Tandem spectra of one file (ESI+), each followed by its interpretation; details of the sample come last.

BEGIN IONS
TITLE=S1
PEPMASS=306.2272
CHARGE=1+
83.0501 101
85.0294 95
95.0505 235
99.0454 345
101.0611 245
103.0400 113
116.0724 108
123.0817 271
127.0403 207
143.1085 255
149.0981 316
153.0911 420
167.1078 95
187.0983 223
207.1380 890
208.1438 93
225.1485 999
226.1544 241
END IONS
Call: No confident formula. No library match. Retention time: 87 s.

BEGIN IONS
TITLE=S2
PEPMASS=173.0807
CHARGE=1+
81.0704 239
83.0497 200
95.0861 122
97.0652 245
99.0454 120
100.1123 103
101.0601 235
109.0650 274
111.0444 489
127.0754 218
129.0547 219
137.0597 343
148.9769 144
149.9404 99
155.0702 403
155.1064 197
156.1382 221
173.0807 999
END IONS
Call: Mass differences fit H2O to 155.0702, 2 H2O to 137.0597, CH2O2 to 127.0754, CH2O2 + H2O to 109.0650. Low-mass fragments fit 129.0547 C6H9O3+, 127.0754 C7H11O2+, 111.0444 C6H7O2+, 109.0650 C7H9O+, 101.0601 C5H9O2+, 97.0652 C6H9O+, 95.0861 C7H11+, 83.0497 C5H7O+, 81.0704 C6H9+. No confident formula. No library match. Retention time: 82 s.

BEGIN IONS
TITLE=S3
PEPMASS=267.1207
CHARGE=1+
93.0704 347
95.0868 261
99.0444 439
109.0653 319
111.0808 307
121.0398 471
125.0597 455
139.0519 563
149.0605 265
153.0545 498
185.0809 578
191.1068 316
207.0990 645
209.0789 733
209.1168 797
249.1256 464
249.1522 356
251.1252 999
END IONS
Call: Mass differences fit C2H4O2 to 207.0990. Low-mass fragments fit 125.0597 C7H9O2+, 111.0808 C7H11O+, 109.0653 C7H9O+, 99.0444 C5H7O2+, 93.0704 C7H9+. No confident formula. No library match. Retention time: 102 s.

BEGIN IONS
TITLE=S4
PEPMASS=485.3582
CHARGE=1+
84.0814 54 C5H10N+ tetrahydropyridinium (piperidine type)
102.0917 999 C5H12NO+
103.0949 52
123.1169 93 C9H15+
128.1071 47 C7H14NO+
184.1695 57 C11H22NO+ (piece *C1CC(C)(C)N(CCO)C(C)(C)C1)
302.1961 150 C15H28NO5+ (piece *OC(=O)CCC(=O)OC1CC(C)(C)N(CCO)C(C)(C)C1)
485.3582 753 C26H49N2O6+ (precursor)
END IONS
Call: [M+H]+ of C26H48N2O6, probably CC1(C)CC(OC(=O)CCC(=O)OC2CC(C)(C)N(CCO)C(C)(C)C2)CC(C)(C)N1CCO. Retention time: 93 s.
Candidates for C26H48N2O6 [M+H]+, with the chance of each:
- CC1(C)CC(OC(=O)CCC(=O)OC2CC(C)(C)N(CCO)C(C)(C)C2)CC(C)(C)N1CCO, p=0.72
- CCON1C(C)(C)CC(OC(=O)CCC(=O)OC2CC(C)(C)N(OCC)C(C)(C)C2)CC1(C)C, p=0.04
- other, p=0.24

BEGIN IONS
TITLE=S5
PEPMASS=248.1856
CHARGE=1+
81.0712 115
85.0654 504 C5H9O+
95.0504 63
99.0445 232 C5H7O2+
107.0870 149
109.0662 132
111.0819 202
121.1024 154
124.0884 171
125.0975 159
149.0976 143
167.1066 999 C10H15O2+ (loss of C2H11NO2)
168.1118 140
185.1172 394 C10H17O3+ (loss of C2H9NO)
195.1044 124
213.1142 63
224.9302 126
248.1889 137 C12H26NO4+ (precursor)
END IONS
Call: Likely formula C12H22O4 ([M+NH4]+, ion C12H26NO4+). Retention time: 82 s.

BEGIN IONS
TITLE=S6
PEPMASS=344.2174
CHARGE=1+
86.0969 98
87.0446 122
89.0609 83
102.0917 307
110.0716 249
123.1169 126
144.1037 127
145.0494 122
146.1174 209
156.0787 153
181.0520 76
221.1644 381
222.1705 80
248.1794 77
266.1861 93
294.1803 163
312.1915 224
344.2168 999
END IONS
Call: Mass differences fit CH4O to 312.1915. Tentative formulas, best first: C16H30N3O5+, score 0.76. If right, neutral C16H29N3O5, [M+H]+. Assuming C16H30N3O5+: fragments: 312.1915 C15H26N3O4+, 294.1803 C15H24N3O3+, 266.1861 C14H24N3O2+, 221.1644 C13H21N2O+, 146.1174 C7H16NO2+, 145.0494 C6H9O4+, 123.1169 C9H15+, 110.0716 C5H8N3+, 102.0917 C5H12NO+, 87.0446 C4H7O2+, 86.0969 C5H12N+. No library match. Retention time: 90 s.

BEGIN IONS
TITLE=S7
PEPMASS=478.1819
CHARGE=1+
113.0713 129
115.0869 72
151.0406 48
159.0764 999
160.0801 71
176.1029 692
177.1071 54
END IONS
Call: Low-mass fragments fit 159.0764 C6H11N2O3+, 115.0869 C5H11N2O+, 113.0713 C5H9N2O+. No confident formula. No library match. Retention time: 85 s.

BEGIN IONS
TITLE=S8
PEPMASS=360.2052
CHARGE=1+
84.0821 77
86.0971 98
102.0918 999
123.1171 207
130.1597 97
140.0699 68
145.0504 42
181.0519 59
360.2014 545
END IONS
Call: Low-mass fragments fit 130.1597 C8H20N+, 123.1171 C9H15+, 102.0918 C5H12NO+, 86.0971 C5H12N+. No confident formula. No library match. Retention time: 82 s.

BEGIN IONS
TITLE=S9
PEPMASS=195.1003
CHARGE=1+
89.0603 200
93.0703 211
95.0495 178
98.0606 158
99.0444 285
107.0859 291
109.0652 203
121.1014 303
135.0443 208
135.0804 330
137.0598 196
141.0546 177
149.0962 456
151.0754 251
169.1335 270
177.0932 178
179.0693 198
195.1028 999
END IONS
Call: Mass differences fit CH2O2 to 149.0962, C2H4O2 to 135.0804, C2H2O3 to 121.1014. Low-mass fragments fit 149.0962 C10H13O+, 141.0546 C7H9O3+, 135.0804 C9H11O+, 121.1014 C9H13+, 109.0652 C7H9O+, 107.0859 C8H11+, 99.0444 C5H7O2+, 95.0495 C6H7O+, 93.0703 C7H9+, 89.0603 C4H9O2+. Possible markers: 89.0603 (polyethylene glycol unit). No confident formula. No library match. Retention time: 91 s.

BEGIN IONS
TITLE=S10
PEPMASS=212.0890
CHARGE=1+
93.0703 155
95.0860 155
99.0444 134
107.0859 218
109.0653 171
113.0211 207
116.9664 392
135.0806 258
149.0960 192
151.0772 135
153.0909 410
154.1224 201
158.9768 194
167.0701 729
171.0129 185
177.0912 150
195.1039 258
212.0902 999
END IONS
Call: Tentative composition C8H15NNaO4+. Some main peaks are unassigned, so the spectrum may be mixed. Retention time: 96 s.

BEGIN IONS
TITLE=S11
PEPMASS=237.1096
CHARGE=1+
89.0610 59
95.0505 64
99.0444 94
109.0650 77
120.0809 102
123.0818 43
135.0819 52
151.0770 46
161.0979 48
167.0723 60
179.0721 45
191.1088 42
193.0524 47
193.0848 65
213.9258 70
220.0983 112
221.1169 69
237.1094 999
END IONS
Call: Low-mass fragments fit 120.0809 C8H10N+, 109.0650 C7H9O+, 99.0444 C5H7O2+. Possible markers: 120.0809 (phenylalanine immonium). No confident formula. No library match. Retention time: 97 s.

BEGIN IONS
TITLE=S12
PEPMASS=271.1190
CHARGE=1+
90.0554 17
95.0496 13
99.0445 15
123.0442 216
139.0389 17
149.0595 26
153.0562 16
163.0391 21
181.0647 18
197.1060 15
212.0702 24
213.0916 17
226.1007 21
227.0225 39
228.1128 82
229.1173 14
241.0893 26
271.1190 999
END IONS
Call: Mass differences fit HNCO to 228.1128. Low-mass fragments fit 139.0389 C7H7O3+, 123.0442 C7H7O2+, 99.0445 C5H7O2+, 95.0496 C6H7O+, 90.0554 C3H8NO2+. Tentative formulas, best first: C14H15N4O2+, score 0.13. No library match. Retention time: 101 s.

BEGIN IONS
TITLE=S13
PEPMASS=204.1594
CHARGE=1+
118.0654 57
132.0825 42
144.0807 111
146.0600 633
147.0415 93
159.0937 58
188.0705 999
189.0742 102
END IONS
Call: Tentative composition C10H22NO3+. This spectrum alone may not be enough to confirm it. Some main peaks are unassigned, so the spectrum may be mixed. Retention time: 87 s.

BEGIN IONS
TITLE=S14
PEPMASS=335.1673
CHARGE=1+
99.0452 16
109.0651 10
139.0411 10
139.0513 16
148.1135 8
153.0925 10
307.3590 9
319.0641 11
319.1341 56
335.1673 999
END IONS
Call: The ion is C13H28NaO8+. Another ion of the same compound would help confirm this. Retention time: 81 s.

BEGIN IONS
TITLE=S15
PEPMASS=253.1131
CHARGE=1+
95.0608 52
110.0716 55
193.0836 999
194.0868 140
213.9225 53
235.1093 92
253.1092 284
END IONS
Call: Low-mass fragments fit 110.0716 C5H8N3+, 95.0608 C5H7N2+. No confident formula. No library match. Retention time: 81 s.

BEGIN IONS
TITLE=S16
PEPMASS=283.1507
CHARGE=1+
89.0602 136 C4H9O2+
90.0644 8
95.0501 7 C6H7O+
99.0453 9
109.0662 8
133.0860 63 C6H13O3+
134.0901 6
165.0929 7
177.1120 14 C8H17O4+
202.1075 26
225.1097 29 C10H18NaO4+ (loss of C3H6O)
239.0631 9
239.1488 20
257.0693 13
265.1108 8
265.1407 66 C13H22NaO4+ (loss of H2O)
266.1445 12
283.1511 999 C13H24NaO5+ (precursor)
END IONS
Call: Tentative composition C13H24NaO5+. This scan alone may not settle the call. Retention time: 88 s.

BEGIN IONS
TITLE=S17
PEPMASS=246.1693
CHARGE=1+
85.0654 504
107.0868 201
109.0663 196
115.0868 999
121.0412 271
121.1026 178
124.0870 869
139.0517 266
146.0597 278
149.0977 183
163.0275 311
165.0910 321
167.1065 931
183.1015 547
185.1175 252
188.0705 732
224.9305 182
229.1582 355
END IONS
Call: The ion is C12H24NO4+. This scan alone may not settle the call. Retention time: 84 s.

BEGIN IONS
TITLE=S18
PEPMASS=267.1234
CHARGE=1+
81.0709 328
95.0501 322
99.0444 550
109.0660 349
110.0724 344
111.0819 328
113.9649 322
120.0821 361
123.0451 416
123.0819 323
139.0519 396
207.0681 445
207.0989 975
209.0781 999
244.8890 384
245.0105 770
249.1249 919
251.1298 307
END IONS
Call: Low-mass fragments fit 99.0444 C5H7O2+. No confident formula. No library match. Retention time: 89 s.

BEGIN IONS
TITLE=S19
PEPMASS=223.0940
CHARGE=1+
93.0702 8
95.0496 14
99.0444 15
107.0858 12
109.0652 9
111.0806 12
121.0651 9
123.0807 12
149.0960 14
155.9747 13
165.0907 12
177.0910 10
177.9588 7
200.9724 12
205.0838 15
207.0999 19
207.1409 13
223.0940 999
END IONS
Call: Tentative composition C10H16NaO4+. Retention time: 94 s.

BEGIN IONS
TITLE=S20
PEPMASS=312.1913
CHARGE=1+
87.0453 44
89.0611 71
103.0394 90 C4H7O3+
110.0716 163 C5H8N3+
123.0424 58 C5H5N3O+•
139.0402 50
151.0390 106 C8H7O3+
156.0767 96 C6H10N3O2+
181.0835 151
183.0655 63 C9H11O4+
221.1649 158 C13H21N2O+ (loss of C2H5NO3)
248.1754 79 C14H22N3O+ (loss of CH2O2 + H2O)
266.1859 381 C14H24N3O2+ (loss of CH2O2)
267.1931 59
294.1856 47
295.1561 54
297.1600 44
312.1912 999 C15H26N3O4+ (precursor)
END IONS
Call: Likely formula C15H25N3O4 ([M+H]+, ion C15H26N3O4+). Retention time: 102 s.

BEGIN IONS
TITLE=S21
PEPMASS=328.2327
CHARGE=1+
89.0602 727 C4H9O2+
133.0860 602 C6H13O3+
134.0893 46
177.1120 222 C8H17O4+
195.1227 45 C8H19O5+
239.1485 41 C10H23O6+ (loss of C4H11NO)
283.1748 999 C12H27O7+ (loss of C2H7N)
284.1782 178
328.2326 90 C14H34NO7+ (precursor)
END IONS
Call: Tentatively CCOCCOCCOCCOCCOCCOCCO (C14H30O7, [M+NH4]+). Likely class: Organooxygen compounds. Retention time: 92 s.
Candidates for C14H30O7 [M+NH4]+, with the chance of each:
- CCOCCOCCOCCOCCOCCOCCO, p=0.62
- other, p=0.38

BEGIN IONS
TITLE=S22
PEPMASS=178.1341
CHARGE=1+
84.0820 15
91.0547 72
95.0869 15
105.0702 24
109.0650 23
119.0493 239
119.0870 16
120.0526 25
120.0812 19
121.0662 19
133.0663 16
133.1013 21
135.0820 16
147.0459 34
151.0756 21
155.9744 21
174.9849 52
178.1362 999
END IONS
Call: Low-mass fragments fit 133.1013 C10H13+, 120.0812 C8H10N+, 109.0650 C7H9O+, 105.0702 C8H9+, 91.0547 C7H7+. Possible markers: 91.0547 (benzyl or tropylium). No confident formula. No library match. Retention time: 86 s.

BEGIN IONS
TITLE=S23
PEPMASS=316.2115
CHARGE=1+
81.0704 52 C6H9+
102.0917 999 C5H12NO+
103.0949 63
115.0391 42 C5H7O3+
116.0708 88 C5H10NO2+
123.1169 220 C9H15+
200.1028 156
316.2115 520 C16H30NO5+ (precursor)
END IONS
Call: Likely formula C16H29NO5 ([M+H]+, ion C16H30NO5+). Retention time: 103 s.
Candidates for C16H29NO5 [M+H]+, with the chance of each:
- COC(=O)CCC(=O)OCCN1C(C)(C)CC(O)CC1(C)C, p=0.13
- other, p=0.87

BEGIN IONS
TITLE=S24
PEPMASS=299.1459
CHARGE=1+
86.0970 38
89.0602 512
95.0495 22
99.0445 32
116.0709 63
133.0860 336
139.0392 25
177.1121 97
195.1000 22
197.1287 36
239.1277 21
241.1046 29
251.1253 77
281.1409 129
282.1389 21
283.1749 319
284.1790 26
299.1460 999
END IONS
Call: Low-mass fragments fit 133.0860 C6H13O3+, 116.0709 C5H10NO2+, 99.0445 C5H7O2+, 89.0602 C4H9O2+, 86.0970 C5H12N+. Possible markers: 133.0860 (polyethylene glycol unit), 89.0602 (polyethylene glycol unit). No confident formula. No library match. Retention time: 99 s.

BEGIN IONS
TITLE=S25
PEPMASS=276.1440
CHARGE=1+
88.0397 61 C3H6NO2+
116.0345 999 C4H6NO3+
117.0380 46
132.0655 43 C5H10NO3+
135.0440 118 C8H7O2+
142.0778 84
162.0396 630 C5H8NO5+
230.1388 71 C11H20NO4+ (loss of CH2O2)
276.1448 62 C12H22NO6+ (precursor)
END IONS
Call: Tentative composition C12H22NO6+. Retention time: 96 s.

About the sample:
Species: Homo sapiens
Mass spectrometer: Q Exactive
Preparation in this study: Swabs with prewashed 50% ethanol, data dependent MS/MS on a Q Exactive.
Extract: 50% ethanol swab
Material: skin or object surface swab
Study: MS Group 4 Person 4.1 through 4.4
